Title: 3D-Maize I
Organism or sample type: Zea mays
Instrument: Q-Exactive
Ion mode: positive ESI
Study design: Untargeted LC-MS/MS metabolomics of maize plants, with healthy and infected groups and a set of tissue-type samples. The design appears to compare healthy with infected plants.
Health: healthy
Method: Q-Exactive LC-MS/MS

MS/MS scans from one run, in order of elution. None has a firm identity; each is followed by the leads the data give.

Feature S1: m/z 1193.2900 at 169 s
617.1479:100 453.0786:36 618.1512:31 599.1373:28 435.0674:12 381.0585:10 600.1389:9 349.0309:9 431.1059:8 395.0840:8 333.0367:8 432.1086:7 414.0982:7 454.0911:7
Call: Tentative composition C54H58NaO29+. This ion alone may not settle the call. Much of the strong signal is not assigned to this ion.

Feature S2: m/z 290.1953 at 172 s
195.1016:100[C11H15O3+] 227.1314:82 172.0968:75[C8H14NO3+] 169.0858:61 186.1152:54 87.0446:51[C4H7O2+] 123.1171:40[C9H15+] 202.1074:35[C9H16NO4+] 101.0602:31[C5H9O2+] 111.0808:22[C7H11O+] 81.0713:22 143.0942:20 153.0929:20 185.1202:17[C13H15N+•]
Call: Tentative composition C14H28NO5+. A better scan would help confirm this. Estimated probability 0.74.

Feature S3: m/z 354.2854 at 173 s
117.0913:100[C6H13O2+] 309.2270:54[C15H33O6+] 175.1353:34[C12H17N+•] 310.2346:15 163.0417:12 143.0958:12 189.0930:11 202.1088:6 233.1780:6 115.0761:6[C6H11O2+] 131.0716:5[C6H11O3+] 123.1186:5 308.9033:5 326.0793:5
Call: Composition C17H40NO6+; not identified further. Likely class: Organooxygen compounds. A better scan would help confirm this. Estimated probability 0.97.

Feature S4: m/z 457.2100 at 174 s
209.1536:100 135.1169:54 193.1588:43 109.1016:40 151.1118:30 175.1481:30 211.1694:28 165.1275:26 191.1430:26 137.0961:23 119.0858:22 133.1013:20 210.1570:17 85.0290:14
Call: Low-mass fragments fit 135.1169 C10H15+, 133.1013 C10H13+, 119.0858 C9H11+, 109.1016 C8H13+, 85.0290 C4H5O2+. No confident formula. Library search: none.

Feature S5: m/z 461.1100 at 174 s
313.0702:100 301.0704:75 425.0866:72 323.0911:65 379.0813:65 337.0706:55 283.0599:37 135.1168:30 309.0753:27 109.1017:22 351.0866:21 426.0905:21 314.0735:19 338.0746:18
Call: Low-mass fragments fit 135.1168 C10H15+, 109.1017 C8H13+. Formula candidates: C19H21F3N2O6P+ (96% of fragment height); C20H21ClF3N2O5+ (92% of fragment height). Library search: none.

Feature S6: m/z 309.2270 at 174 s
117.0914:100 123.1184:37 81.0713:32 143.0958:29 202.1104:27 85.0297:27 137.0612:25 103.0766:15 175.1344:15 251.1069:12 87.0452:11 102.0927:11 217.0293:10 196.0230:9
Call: Tentative composition C15H33O6+.

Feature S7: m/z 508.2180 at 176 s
237.0757:100[C12H13O5+] 209.0808:27[C11H13O4+] 191.0702:23[C11H11O3+] 177.0546:20[C10H9O3+] 149.0598:19[C9H9O2+] 238.0791:16 148.0519:10[C9H8O2+•] 121.0650:7[C8H9O+] 181.0859:7[C10H13O3+] 162.0312:6 210.0858:6 131.0493:6[C9H7O+] 163.0753:5[C10H11O2+] 192.0745:4
Call: Likely formula C25H30O10 ([M+NH4]+, ion C25H34NO10+). Estimated probability 0.81.

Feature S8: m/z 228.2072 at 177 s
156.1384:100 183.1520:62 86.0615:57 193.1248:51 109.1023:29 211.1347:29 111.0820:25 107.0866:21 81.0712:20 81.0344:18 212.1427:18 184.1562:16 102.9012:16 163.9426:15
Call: Tentative composition C12H26N3O+. A better scan would help confirm this.
